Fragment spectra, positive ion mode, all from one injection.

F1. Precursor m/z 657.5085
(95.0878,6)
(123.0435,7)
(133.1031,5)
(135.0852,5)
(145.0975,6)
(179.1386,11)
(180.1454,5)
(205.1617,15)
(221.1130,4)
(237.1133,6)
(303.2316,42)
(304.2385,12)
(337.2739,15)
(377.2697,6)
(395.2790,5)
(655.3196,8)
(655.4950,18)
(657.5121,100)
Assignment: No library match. No confident formula. Low-mass fragments fit 145.0975 C6H13N2O2+. tR 12.4 min.

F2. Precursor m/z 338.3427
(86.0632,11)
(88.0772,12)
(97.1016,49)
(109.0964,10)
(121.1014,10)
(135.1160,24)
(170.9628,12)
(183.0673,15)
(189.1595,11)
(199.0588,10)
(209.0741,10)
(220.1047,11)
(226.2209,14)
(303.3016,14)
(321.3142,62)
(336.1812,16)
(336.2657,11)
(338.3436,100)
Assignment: A weak lead: FA 22:1 amide, C22H43NO, [M+H]+. tR 12.4 min.

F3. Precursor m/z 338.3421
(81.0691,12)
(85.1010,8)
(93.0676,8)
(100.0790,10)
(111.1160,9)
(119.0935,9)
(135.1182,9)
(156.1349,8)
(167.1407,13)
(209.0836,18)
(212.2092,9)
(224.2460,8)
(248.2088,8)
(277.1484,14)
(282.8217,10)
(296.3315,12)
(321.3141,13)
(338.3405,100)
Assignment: Best ion formula, uncertain: C22H44NO+. tR 12.4 min.

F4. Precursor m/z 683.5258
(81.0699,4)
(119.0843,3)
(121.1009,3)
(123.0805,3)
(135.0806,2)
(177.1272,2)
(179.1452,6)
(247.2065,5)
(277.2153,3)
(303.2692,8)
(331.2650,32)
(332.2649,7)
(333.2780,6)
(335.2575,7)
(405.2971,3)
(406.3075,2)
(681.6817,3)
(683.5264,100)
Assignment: Best ion formula, uncertain: C43H71O6+. This scan alone may not settle the call. tR 12.4 min.

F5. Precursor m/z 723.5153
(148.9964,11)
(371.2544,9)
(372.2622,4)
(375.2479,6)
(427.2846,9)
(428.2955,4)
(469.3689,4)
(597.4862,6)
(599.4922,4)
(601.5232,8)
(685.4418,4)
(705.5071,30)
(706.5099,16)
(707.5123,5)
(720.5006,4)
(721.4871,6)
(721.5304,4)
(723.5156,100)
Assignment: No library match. No confident formula. tR 12.4 min.

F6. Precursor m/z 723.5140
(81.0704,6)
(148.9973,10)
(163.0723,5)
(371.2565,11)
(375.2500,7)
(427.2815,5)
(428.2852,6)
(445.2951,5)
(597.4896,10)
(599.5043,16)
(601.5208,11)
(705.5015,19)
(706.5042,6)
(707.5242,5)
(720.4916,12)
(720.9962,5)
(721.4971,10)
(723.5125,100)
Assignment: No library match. No confident formula. Neutral losses: H2O to 705.5015. Low-mass fragments fit 81.0704 C6H9+. tR 12.5 min.

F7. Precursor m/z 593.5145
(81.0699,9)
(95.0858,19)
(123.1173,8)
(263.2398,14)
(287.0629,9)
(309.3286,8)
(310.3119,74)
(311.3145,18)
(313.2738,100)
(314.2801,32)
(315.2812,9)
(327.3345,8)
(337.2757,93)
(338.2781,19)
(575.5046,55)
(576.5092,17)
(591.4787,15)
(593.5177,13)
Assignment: The ion is C37H69O5+. This scan alone may not settle the call. tR 12.5 min.

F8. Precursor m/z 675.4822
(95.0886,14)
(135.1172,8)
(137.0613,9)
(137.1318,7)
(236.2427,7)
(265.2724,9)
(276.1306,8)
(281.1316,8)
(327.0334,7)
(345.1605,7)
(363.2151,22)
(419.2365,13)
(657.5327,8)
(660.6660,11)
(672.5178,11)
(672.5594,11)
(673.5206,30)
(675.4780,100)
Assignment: Best ion formula, uncertain: C38H68NaO8+. tR 12.5 min.

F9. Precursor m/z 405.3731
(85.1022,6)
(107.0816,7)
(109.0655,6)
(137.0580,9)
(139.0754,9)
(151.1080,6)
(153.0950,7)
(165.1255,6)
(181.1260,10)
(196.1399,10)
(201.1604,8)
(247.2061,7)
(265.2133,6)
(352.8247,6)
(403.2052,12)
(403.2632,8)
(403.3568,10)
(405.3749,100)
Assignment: Best ion formula, uncertain: C27H49O2+. This scan alone may not settle the call. tR 12.5 min.

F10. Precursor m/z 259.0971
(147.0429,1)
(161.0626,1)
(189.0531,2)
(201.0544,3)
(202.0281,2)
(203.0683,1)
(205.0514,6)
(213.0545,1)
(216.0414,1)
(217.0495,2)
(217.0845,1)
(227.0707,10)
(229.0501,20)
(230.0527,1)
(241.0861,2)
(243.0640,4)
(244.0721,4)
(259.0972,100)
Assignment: Ion C15H15O4+, likely [M+H]+ of C15H14O4; structure open. Likely class: Coumarins and derivatives. (p = 0.89). tR 12.5 min.
Ranked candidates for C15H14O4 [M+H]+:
Xanthoxyletin, COc1c2c(cc3oc(=O)ccc13)OC(C)(C)C=C2: 0.24
5-Methoxyseselin, COc1cc2c(c3oc(=O)ccc13)C=CC(C)(C)O2: 0.07
not listed: 0.69

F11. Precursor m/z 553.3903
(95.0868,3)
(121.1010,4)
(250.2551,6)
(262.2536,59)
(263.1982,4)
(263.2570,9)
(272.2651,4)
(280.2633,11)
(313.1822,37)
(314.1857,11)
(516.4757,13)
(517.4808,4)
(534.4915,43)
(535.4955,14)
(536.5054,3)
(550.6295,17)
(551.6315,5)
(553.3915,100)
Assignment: The ion is C30H58NaO5S+. This ion alone may not settle the call. Some main peaks are unassigned, so the spectrum may be mixed. tR 12.6 min.

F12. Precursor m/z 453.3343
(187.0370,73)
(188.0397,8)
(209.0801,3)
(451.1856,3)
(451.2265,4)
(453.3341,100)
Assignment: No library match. Ranked ion formulas (unconfirmed): C23H50O6P+ (33% of fragment height). tR 12.6 min.

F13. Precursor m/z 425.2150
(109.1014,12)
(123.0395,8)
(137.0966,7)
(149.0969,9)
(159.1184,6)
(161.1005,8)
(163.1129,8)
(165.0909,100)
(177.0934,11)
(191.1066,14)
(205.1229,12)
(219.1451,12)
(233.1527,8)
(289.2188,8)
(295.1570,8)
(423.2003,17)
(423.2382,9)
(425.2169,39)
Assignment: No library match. No confident formula. Low-mass fragments fit 137.0966 C9H13O+, 109.1014 C8H13+. tR 12.6 min.

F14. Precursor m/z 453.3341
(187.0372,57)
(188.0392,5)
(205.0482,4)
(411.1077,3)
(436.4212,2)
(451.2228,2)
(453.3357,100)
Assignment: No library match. Ranked ion formulas (unconfirmed): C23H50O6P+ (41% of fragment height). tR 12.6 min.

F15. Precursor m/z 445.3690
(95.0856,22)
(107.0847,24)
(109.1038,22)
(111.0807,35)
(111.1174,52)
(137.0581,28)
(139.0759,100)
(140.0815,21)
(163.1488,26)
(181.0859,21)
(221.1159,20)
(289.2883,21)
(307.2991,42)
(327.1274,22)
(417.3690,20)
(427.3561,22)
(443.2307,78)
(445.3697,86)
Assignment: Best ion formula, uncertain: C29H49O3+. tR 12.6 min.

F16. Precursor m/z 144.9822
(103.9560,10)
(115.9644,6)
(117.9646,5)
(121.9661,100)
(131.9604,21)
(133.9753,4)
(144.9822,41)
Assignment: Likely inorganic or metal-containing ion. (p = 0.80). tR 12.6 min.

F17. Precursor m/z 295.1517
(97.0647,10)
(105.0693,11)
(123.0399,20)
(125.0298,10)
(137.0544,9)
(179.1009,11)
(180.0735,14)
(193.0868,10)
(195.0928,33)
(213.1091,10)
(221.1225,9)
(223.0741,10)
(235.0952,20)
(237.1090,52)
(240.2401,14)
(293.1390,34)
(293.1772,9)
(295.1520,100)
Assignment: Best ion formula, uncertain: C14H24NaO5+. tR 12.6 min.

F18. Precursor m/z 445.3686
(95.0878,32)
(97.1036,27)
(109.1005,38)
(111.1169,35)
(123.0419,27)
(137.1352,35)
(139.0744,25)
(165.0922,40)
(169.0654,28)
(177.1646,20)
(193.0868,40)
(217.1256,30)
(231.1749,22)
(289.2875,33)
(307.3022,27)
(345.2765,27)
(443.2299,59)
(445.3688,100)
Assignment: Best ion formula, uncertain: C29H49O3+. tR 12.6 min.

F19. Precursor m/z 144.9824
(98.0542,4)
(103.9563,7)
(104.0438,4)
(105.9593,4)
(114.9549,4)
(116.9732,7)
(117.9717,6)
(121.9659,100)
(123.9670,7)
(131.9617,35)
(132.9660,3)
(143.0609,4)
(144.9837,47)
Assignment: Likely inorganic or metal-containing ion. (p = 0.80). tR 12.6 min.

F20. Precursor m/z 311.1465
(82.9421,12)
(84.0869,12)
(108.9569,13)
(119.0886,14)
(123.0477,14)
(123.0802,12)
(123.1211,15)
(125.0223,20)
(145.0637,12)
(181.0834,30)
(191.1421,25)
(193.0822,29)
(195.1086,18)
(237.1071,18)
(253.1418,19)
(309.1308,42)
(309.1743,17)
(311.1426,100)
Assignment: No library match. No confident formula. tR 12.6 min.

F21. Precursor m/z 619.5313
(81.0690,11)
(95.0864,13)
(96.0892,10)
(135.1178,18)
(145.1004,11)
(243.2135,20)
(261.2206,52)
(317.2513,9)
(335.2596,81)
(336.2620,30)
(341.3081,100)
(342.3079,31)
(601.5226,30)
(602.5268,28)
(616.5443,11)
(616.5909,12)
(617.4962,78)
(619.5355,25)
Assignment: Best ion formula, uncertain: C39H71O5+. This scan alone may not settle the call. tR 12.7 min.

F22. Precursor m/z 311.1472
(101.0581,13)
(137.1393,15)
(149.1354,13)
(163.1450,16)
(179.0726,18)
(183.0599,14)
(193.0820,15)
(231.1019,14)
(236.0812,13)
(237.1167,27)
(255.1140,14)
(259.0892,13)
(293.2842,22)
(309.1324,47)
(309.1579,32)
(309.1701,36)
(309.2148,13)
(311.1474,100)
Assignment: Best ion formula, uncertain: C14H24NaO6+. This scan alone may not settle the call. tR 12.7 min.

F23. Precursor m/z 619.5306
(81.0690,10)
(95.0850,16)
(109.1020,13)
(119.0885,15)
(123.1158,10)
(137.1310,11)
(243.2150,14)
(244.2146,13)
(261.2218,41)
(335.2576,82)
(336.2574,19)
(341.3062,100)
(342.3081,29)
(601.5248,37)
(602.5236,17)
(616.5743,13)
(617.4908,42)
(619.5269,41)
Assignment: Best ion formula, uncertain: C39H71O5+. tR 12.7 min.

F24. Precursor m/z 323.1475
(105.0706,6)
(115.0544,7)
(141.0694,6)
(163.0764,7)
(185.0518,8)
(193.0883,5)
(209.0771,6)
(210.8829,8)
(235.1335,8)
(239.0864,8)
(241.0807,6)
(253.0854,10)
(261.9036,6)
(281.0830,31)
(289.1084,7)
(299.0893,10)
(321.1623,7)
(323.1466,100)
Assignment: Best ion formula, uncertain: C15H24NaO6+. This spectrum alone may not be enough to confirm it. tR 12.7 min.

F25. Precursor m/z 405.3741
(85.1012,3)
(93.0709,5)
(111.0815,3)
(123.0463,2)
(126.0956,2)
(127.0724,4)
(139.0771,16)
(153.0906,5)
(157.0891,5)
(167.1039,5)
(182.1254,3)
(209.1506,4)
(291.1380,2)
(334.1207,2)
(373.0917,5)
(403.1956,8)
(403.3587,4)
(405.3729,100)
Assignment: Best ion formula, uncertain: C27H49O2+. This scan alone may not settle the call. tR 12.7 min.

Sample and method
Species: Citrus sinensis
Instrument: maXis 4G
Study design: Leaf tissue of sweet orange trees from orchards was profiled by untargeted metabolomics. Trees include huanglongbing (greening) affected trees and survivor trees with modest decline.
Preparation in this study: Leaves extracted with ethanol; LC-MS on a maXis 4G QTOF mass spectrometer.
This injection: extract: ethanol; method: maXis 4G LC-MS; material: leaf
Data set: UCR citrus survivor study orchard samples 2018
